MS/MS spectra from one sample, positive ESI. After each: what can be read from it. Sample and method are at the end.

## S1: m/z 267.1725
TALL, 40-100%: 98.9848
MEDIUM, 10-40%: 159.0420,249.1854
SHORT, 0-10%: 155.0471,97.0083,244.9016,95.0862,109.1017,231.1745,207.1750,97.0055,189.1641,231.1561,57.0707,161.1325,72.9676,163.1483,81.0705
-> [M+H]+ of C12H27O4P; probably Tributyl phosphate, CCCCOP(=O)(OCCCC)OCCCC or a near isomer. The spectrum may be mixed. It comes off at 2071 s. Collision energy 27.5.
Candidates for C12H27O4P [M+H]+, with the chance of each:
- Tributyl phosphate, CCCCOP(=O)(OCCCC)OCCCC, p=39%
- Triisobutyl phosphate, CC(C)COP(=O)(OCC(C)C)OCC(C)C, p=4%
- none of these, p=57%
Annotated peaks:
- 95.0862 C7H11+ loss of C5H17O4P
- 98.9848 H4O4P+ loss of C12H24
- 109.1017 C8H13+ loss of C4H15O4P
- 155.0471 C4H12O4P+ loss of C8H16

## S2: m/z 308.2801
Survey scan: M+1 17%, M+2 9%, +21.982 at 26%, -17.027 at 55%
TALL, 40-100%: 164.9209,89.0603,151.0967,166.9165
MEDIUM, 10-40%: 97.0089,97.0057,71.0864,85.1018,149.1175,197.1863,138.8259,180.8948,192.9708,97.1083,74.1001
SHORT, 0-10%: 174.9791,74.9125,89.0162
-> Tentative composition C16H38NO4+. This spectrum alone may not be enough to confirm it. Some main peaks are unassigned, so the spectrum may be mixed. It comes off at 2071 s. Collision energy 27.5.

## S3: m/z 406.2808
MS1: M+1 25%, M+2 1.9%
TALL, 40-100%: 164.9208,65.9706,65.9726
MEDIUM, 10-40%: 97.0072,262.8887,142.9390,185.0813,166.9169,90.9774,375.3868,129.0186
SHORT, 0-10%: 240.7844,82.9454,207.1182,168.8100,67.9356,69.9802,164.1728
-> Tentative composition C20H40NO7+. This spectrum alone may not be enough to confirm it. Some main peaks are unassigned, so the spectrum may be mixed. It comes off at 2073 s. Collision energy 27.5.

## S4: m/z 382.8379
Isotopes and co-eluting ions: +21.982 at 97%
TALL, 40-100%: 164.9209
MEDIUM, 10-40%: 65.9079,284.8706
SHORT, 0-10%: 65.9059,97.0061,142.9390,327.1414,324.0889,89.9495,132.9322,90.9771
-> Likely inorganic or metal-containing ion. It comes off at 2073 s. Collision energy 27.5.

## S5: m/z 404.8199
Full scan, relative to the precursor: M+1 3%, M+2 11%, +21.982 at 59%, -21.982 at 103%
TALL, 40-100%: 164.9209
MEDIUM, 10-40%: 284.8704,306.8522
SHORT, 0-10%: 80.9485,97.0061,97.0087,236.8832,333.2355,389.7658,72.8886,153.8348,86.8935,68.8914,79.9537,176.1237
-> Likely inorganic or metal-containing ion. It comes off at 2073 s. Collision energy 27.5.

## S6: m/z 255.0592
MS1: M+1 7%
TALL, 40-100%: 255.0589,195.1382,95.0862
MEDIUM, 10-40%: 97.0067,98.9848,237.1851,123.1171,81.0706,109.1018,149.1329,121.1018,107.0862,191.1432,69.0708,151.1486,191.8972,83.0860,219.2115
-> No confident match or formula. It comes off at 2073 s. Collision energy 27.5.

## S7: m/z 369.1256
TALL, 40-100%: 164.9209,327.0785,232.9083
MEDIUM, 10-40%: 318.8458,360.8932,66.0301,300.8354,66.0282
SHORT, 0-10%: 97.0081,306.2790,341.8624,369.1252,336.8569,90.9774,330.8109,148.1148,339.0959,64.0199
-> The ion is C21H22O4P+. A better scan would help confirm this. Some main peaks are unassigned, so the spectrum may be mixed. The spectrum may be mixed. It comes off at 2074 s. Collision energy 27.5.

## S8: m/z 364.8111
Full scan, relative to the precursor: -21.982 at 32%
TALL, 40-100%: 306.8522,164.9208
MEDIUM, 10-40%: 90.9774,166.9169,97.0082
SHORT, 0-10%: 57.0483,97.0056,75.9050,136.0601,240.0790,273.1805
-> Likely inorganic or metal-containing ion. It comes off at 2074 s. Collision energy 27.5.

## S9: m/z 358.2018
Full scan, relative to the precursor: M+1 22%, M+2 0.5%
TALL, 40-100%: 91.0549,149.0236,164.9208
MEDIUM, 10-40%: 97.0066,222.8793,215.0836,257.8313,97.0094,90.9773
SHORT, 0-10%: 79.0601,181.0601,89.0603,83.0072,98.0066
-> Tentative composition C21H28NO4+. A better scan would help confirm this. It comes off at 2075 s. Collision energy 27.5.
Annotated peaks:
- 91.0549 C7H7+
- 149.0236 C8H5O3+

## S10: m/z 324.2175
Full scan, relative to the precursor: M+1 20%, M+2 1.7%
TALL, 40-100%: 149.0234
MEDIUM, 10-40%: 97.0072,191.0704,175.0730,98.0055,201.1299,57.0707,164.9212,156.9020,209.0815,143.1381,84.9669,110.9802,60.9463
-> Tentative composition C18H30NO4+. Some main peaks are unassigned, so the spectrum may be mixed. It comes off at 2075 s. Collision energy 27.5.

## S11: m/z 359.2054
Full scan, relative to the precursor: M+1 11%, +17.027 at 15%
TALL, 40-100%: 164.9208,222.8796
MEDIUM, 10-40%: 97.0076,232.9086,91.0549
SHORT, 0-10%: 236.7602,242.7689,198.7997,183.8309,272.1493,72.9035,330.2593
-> Tentative composition C21H28NO4+. What was isolated is the M+1 isotope of that ion. It comes off at 2076 s. Collision energy 27.5.

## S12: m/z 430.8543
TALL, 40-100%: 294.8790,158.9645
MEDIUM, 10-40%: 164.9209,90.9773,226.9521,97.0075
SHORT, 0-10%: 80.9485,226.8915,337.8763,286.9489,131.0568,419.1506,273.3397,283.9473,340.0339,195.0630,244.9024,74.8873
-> Likely inorganic or metal-containing ion. The spectrum may be mixed. It comes off at 2076 s. Collision energy 27.5.

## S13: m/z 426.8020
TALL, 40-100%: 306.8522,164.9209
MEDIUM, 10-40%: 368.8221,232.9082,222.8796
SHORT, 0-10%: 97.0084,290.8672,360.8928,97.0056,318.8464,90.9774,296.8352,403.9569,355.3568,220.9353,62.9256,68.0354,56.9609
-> Likely inorganic or metal-containing ion. The spectrum may be mixed. It comes off at 2076 s. Collision energy 27.5.

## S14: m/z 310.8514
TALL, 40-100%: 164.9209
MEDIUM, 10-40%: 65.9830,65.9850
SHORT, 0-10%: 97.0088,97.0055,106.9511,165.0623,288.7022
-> Likely inorganic or metal-containing ion. A better scan would help confirm this. It comes off at 2077 s. Collision energy 27.5.

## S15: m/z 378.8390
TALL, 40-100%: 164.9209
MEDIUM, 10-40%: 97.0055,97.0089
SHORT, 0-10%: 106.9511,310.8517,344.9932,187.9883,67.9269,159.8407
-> Likely inorganic or metal-containing ion. A better scan would help confirm this. It comes off at 2077 s. Collision energy 27.5.

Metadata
Species: Homo sapiens
MS platform: Thermo Q Exactive Orbitrap
Study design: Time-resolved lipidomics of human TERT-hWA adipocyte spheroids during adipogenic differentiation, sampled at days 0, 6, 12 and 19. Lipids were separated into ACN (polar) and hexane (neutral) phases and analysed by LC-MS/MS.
Extract: ACN phase
Method: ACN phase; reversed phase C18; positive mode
Material: Adipocyte spheroids
Strain: TERT-hWA
Time: day 0
Treatment: adipogenic differentiation cocktail
Data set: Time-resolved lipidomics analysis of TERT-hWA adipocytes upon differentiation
